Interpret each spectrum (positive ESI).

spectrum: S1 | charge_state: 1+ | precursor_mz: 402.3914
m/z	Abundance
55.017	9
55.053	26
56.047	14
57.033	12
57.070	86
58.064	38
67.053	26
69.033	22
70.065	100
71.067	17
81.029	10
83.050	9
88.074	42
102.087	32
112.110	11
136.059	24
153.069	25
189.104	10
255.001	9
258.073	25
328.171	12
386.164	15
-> Tentative formulas, best first: C24H52NO3+ (score 0.34, explains 62%). Small ions: 112.110 C7H14N+, 88.074 C4H10NO+, 70.065 C4H8N+, 58.064 C3H8N+, 57.070 C4H9+, 57.033 C3H5O+, 55.053 C4H7+, 55.017 C3H3O+. Observed at 2.9 min.

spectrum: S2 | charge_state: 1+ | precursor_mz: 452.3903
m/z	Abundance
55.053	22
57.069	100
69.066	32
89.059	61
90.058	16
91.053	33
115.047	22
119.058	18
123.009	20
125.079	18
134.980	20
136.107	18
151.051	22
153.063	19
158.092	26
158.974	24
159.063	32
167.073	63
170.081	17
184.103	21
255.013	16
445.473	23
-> Small ions: 89.059 C4H9O2+, 57.069 C4H9+, 55.053 C4H7+. Observed at 2.8 min.

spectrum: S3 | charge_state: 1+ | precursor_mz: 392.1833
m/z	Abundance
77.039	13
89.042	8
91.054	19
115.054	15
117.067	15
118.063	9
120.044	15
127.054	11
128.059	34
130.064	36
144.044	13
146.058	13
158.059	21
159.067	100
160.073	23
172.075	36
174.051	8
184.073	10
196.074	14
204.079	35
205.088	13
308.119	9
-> Tentative formulas, best first: C24H26NO4+ (score 0.75, explains 89%). Assuming C24H26NO4+: main product ions: 204.079 C15H10N+, 196.074 C13H10NO+, 172.075 C11H10NO+, 158.059 C10H8NO+, 146.058 C9H8NO+, 144.044 C9H6NO+, 130.064 C9H8N+, 127.054 C10H7+, 120.044 C7H6NO+, 118.063 C8H8N+, 115.054 C9H7+, 91.054 C7H7+, 77.039 C6H5+. Observed at 1.6 min.

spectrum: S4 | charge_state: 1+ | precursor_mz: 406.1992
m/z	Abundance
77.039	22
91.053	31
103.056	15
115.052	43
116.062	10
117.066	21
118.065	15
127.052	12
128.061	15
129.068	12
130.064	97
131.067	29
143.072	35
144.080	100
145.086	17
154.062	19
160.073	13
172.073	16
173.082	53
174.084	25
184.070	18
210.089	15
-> Small ions: 144.080 C10H10N+, 77.039 C6H5+. Observed at 1.7 min.

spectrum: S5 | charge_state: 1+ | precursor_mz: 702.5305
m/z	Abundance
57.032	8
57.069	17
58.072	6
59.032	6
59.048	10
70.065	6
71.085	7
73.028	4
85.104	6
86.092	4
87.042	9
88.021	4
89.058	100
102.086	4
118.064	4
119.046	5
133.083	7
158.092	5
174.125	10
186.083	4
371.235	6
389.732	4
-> Small ions: 89.058 C4H9O2+, 71.085 C5H11+, 70.065 C4H8N+, 59.048 C3H7O+, 57.069 C4H9+, 57.032 C3H5O+. Observed at 2.6 min.

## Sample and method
Sample origin: Antarctic bacteria
Mass spectrometer: Agilent QTOF
Study design: Antarctic bacterial strains were grown in several culture media and exposed to elicitors (sodium nitroprusside, lipopolysaccharide, coculture) to activate silent secondary metabolite production. Ethyl acetate extracts were profiled by LC-QTOF-MS/MS and molecular networking, with uninoculated media as controls.
Medium: ISP4
Project: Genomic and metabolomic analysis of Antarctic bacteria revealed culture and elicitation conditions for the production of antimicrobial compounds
